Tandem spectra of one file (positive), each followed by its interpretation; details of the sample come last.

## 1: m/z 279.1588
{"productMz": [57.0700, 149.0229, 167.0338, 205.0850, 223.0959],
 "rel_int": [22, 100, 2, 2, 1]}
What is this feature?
Tentatively Dibutyl phthalate, CCCCOC(=O)c1ccccc1C(=O)OCCCC or a related isomer (C16H22O4, [M+H]+). Class: Benzene and substituted derivatives. Confidence 0.52.
Possible structures for C16H22O4 [M+H]+ (probability): 0.52 Dibutyl phthalate, CCCCOC(=O)c1ccccc1C(=O)OCCCC | 0.15 Diisobutyl phthalate, CC(C)COC(=O)c1ccccc1C(=O)OCC(C)C | 0.33 something else
Peak formulas, by exact mass: 149.0229 = C8H5O3+ loss of C8H18O | 57.0700 = C4H9+

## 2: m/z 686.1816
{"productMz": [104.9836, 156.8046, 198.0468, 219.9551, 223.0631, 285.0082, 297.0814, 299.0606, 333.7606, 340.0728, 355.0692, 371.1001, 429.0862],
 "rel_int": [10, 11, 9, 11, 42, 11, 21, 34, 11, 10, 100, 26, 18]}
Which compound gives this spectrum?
Likely siloxane background ion. Confidence 0.95.

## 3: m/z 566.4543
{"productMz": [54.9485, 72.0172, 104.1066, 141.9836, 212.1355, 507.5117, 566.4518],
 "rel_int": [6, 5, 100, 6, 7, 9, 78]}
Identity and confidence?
A weak lead: LPC O-22:0, C30H64NO6P, [M+H]+. Confidence 0.61.
Peak formulas, by exact mass: 566.4518 = precursor | 104.1066 = C5H14NO+

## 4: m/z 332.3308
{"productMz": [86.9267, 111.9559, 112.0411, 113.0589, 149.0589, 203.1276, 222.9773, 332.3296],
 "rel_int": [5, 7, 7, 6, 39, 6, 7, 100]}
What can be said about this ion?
Best ion formula, uncertain: C23H42N+.

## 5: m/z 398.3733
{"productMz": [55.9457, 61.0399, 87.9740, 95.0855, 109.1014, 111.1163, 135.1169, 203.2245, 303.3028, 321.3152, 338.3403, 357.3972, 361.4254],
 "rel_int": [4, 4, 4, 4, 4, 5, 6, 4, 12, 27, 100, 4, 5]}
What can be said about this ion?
Best ion formula, uncertain: C23H48N3O2+. Confidence 0.60.
Peak formulas, by exact mass: 338.3403 = C22H44NO+ loss of CH4N2O | 321.3152 = C22H41O+ loss of CH7N3O | 303.3028 = C22H39+ loss of CH9N3O2 | 135.1169 = C10H15+ | 111.1163 = C8H15+ | 109.1014 = C8H13+ | 95.0855 = C7H11+

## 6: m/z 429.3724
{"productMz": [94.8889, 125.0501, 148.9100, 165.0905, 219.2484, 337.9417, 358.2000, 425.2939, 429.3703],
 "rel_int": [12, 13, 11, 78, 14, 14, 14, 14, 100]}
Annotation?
Best ion formula, uncertain: C29H49O2+.

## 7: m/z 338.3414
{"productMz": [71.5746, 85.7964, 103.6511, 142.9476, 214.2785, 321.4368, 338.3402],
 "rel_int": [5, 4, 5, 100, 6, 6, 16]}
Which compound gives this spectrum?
Best ion formula, uncertain: C22H44NO+. This scan alone may not settle the call. Some main peaks are unassigned, so the spectrum may be mixed.

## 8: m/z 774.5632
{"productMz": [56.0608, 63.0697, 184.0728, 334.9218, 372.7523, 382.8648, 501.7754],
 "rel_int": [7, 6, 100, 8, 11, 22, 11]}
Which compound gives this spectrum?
Probably PC 34:2;O, C42H80NO9P, as [M+H]+. Confidence 0.80.
Peak formulas, by exact mass: 184.0728 = C5H15NO4P+

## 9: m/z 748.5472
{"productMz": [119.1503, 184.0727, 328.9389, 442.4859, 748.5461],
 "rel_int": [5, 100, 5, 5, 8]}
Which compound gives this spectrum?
Likely formula C40H78NO9P ([M+H]+, ion C40H79NO9P+). Class: Glycerophospholipids. Confidence 0.81.
Peak formulas, by exact mass: 748.5461 = precursor | 184.0727 = C5H15NO4P+

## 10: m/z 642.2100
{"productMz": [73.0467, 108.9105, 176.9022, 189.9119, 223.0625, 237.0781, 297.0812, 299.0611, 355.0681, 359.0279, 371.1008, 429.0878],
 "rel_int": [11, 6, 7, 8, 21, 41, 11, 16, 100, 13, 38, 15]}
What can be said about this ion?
Likely siloxane background ion. Confidence 0.95.

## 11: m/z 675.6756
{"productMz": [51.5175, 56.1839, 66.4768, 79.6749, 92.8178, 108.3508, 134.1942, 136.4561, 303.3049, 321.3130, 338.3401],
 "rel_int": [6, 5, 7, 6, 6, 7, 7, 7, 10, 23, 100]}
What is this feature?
The ion is C44H87N2O2+. Class: Fatty Acyls. Confidence 0.98.
Peak formulas, by exact mass: 338.3401 = C22H44NO+ | 321.3130 = C22H41O+ | 303.3049 = C22H39+

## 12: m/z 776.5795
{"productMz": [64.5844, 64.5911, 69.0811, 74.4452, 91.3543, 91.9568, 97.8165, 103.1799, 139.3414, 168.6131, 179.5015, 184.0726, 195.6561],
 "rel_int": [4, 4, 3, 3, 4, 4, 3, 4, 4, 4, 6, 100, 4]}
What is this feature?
A weak lead: PC 34:1;O, C42H82NO9P, [M+H]+. Confidence 0.67.
Peak formulas, by exact mass: 184.0726 = C5H15NO4P+

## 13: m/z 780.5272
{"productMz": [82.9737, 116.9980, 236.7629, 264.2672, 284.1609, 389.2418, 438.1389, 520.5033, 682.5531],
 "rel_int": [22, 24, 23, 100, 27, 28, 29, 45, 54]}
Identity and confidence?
Probably SHexCer 34:1;O2, C40H77NO11S, as [M+H]+.

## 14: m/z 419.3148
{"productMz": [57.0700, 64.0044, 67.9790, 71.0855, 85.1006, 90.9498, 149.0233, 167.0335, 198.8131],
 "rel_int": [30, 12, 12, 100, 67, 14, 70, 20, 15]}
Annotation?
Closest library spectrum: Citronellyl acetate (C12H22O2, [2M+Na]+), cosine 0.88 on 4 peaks; too weak to name it. Ranked ion formulas (unconfirmed): C26H43O4+ (score 0.87, explains 72%). The first would be C26H42O4 as [M+H]+. If C26H43O4+: main product ions: 167.0335 C8H7O4+, 149.0233 C8H5O3+, 85.1006 C6H13+, 71.0855 C5H11+, 57.0700 C4H9+.

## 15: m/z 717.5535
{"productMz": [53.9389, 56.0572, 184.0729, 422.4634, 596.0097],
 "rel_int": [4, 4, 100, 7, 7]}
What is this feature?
Probably SM 34:2;O3, C39H77N2O7P, as [M+H]+. Confidence 0.81.
Peak formulas, by exact mass: 184.0729 = C5H15NO4P+

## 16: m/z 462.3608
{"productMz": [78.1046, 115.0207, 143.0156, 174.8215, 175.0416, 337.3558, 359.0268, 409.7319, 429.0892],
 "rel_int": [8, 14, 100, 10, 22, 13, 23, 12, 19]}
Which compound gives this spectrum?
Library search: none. Ranked ion formulas (unconfirmed): C25H52NO4S+ (score 0.22, explains 45%).

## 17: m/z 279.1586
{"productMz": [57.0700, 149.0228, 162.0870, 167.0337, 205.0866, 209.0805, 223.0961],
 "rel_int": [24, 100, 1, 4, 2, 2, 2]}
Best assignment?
Tentatively Dibutyl phthalate, CCCCOC(=O)c1ccccc1C(=O)OCCCC or a related isomer (C16H22O4, [M+H]+). Class: Benzene and substituted derivatives. Confidence 0.55.
Possible structures for C16H22O4 [M+H]+ (probability): 0.55 Dibutyl phthalate, CCCCOC(=O)c1ccccc1C(=O)OCCCC | 0.11 Diisobutyl phthalate, CC(C)COC(=O)c1ccccc1C(=O)OCC(C)C | 0.34 something else
Peak formulas, by exact mass: 149.0228 = C8H5O3+ loss of C8H18O | 57.0700 = C4H9+

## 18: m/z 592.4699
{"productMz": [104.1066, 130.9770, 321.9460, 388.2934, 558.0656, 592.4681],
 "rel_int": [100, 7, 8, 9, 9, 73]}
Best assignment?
Probably LPC O-24:1, C32H66NO6P, as [M+H]+. Confidence 0.81.
Peak formulas, by exact mass: 592.4681 = precursor | 104.1066 = C5H14NO+

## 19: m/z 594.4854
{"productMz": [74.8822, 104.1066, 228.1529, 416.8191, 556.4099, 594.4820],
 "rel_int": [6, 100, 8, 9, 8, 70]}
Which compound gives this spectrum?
Probably LPC O-24:0, C32H68NO6P, as [M+H]+. Confidence 0.81.
Peak formulas, by exact mass: 594.4820 = precursor | 104.1066 = C5H14NO+

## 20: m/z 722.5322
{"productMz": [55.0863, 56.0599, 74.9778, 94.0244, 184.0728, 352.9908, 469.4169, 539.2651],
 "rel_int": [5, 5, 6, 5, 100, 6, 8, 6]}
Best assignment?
Likely formula C38H76NO9P ([M+H]+, ion C38H77NO9P+). Confidence 0.72.
Peak formulas, by exact mass: 184.0728 = C5H15NO4P+

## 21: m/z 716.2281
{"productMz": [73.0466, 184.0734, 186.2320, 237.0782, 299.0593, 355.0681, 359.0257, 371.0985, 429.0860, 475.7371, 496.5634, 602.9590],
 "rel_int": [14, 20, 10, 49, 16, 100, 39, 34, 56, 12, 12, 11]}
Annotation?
Likely siloxane background ion. Confidence 0.95.

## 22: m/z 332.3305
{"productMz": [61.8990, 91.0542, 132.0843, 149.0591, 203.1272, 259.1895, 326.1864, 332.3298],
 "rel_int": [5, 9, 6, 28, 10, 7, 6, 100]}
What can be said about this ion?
Best ion formula, uncertain: C23H42N+.

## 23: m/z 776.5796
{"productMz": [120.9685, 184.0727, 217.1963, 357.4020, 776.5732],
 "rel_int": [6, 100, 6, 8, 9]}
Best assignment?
Likely formula C42H82NO9P ([M+H]+, ion C42H83NO9P+). Class: Glycerophospholipids. Confidence 0.71.
Peak formulas, by exact mass: 776.5732 = precursor | 184.0727 = C5H15NO4P+ | 120.9685 = C2H2O4P+

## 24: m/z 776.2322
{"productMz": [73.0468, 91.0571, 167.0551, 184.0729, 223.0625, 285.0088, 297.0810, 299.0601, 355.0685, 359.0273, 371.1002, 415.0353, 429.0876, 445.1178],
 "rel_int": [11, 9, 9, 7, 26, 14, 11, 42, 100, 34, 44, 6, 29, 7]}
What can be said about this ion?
Likely siloxane background ion. Confidence 0.95.

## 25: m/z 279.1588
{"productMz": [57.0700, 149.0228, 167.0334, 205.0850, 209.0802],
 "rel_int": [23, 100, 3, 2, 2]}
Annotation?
Tentatively Dibutyl phthalate, CCCCOC(=O)c1ccccc1C(=O)OCCCC or a related isomer (C16H22O4, [M+H]+). Confidence 0.52.
Possible structures for C16H22O4 [M+H]+ (probability): 0.52 Dibutyl phthalate, CCCCOC(=O)c1ccccc1C(=O)OCCCC | 0.12 Diisobutyl phthalate, CC(C)COC(=O)c1ccccc1C(=O)OCC(C)C | 0.36 something else
Peak formulas, by exact mass: 149.0228 = C8H5O3+ loss of C8H18O | 57.0700 = C4H9+

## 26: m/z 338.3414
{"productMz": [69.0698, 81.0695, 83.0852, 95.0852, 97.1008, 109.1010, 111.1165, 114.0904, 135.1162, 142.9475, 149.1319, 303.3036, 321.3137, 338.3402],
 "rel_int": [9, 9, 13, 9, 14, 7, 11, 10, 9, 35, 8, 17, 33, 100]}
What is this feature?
The ion is C22H44NO+. Class: Fatty Acyls. Confidence 1.00.
Peak formulas, by exact mass: 338.3402 = precursor | 321.3137 = C22H41O+ loss of NH3 | 303.3036 = C22H39+ loss of H2O + NH3 | 149.1319 = C11H17+ loss of C11H27NO | 135.1162 = C10H15+ | 114.0904 = C6H12NO+ | 111.1165 = C8H15+ | 109.1010 = C8H13+ | 97.1008 = C7H13+ | 95.0852 = C7H11+ | 83.0852 = C6H11+ | 81.0695 = C6H9+ | 69.0698 = C5H9+

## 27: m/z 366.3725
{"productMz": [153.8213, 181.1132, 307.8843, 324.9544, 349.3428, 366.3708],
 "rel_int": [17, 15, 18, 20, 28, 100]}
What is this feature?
Best ion formula, uncertain: C24H48NO+.

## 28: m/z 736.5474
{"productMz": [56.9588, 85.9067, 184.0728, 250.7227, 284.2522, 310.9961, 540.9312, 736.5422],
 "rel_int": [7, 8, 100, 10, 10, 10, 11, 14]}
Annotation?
A weak lead: PS O-33:0, C39H78NO9P, [M+H]+. Confidence 0.61.
Peak formulas, by exact mass: 736.5422 = precursor | 184.0728 = C5H15NO4P+

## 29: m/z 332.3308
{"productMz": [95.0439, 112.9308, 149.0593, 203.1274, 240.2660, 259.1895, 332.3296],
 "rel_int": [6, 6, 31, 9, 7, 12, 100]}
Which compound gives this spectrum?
Best ion formula, uncertain: C23H42N+. This spectrum alone may not be enough to confirm it.

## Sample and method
Organism or sample type: Homo sapiens
Instrument: Thermo Q Exactive Orbitrap
This injection: strain: CWR22res; genotype: empty vector control; material: prostate cancer cells; extract: butanol-methanol 1:1; condition: CWR22res_EV; chromatography: Reversed phase; Acquity CSH C18 (100 x 2.1mm, 1.7um)
Dataset: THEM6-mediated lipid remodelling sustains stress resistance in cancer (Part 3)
